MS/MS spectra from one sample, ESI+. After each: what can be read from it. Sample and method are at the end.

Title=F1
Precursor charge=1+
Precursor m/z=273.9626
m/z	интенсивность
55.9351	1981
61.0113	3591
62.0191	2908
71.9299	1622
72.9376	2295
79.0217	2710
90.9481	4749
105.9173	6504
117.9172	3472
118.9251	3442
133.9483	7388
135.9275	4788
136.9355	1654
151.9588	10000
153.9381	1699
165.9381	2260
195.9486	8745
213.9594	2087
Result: Reads as inorganic or metal-containing ion. Eluted at 58 s.

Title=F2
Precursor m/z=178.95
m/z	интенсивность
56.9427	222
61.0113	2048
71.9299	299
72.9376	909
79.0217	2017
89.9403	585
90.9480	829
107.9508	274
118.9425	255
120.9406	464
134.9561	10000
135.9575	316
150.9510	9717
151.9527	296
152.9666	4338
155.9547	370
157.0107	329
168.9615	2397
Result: Reads as inorganic or metal-containing ion. Eluted at 57 s.

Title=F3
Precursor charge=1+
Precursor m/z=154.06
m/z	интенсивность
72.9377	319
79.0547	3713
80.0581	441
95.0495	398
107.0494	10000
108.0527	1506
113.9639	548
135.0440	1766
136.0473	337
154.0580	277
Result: Unassigned. Eluted at 59 s.

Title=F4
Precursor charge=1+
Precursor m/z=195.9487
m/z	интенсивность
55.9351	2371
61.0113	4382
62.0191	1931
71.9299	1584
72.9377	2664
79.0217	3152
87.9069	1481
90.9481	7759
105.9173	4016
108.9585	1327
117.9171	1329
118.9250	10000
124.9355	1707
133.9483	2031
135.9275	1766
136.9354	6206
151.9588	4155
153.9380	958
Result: Reads as inorganic or metal-containing ion. Eluted at 58 s.

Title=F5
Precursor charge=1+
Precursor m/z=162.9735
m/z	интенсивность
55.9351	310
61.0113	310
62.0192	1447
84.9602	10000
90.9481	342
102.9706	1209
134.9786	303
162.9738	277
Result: Reads as inorganic or metal-containing ion. Eluted at 58 s.

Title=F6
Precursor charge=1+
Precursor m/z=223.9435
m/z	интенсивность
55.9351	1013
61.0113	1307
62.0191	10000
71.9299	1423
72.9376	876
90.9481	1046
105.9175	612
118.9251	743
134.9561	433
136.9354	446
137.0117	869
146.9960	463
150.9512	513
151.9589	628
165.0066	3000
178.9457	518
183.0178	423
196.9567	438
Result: Reads as inorganic or metal-containing ion. Eluted at 59 s.

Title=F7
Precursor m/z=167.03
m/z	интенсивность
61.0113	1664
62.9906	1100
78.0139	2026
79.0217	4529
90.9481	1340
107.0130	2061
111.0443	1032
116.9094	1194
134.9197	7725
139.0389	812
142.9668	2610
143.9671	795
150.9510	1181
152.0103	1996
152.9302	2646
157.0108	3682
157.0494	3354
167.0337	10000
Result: By mass alone: 111.0443 C6H7O2+. Eluted at 57 s.

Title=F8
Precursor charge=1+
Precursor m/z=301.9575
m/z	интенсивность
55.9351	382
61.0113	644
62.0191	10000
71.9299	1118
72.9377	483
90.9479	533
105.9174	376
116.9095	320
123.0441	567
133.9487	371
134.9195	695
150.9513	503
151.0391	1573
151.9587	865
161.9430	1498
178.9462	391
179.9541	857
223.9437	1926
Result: Reads as inorganic or metal-containing ion. Eluted at 59 s.

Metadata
Source: Euphorbiaceae
Instrument: Q-Exactive Plus
Preparation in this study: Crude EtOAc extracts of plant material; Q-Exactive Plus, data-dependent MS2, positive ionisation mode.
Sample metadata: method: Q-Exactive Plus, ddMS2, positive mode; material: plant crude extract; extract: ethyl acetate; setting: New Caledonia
Title: New Caledonian Euphorbiaceae part1
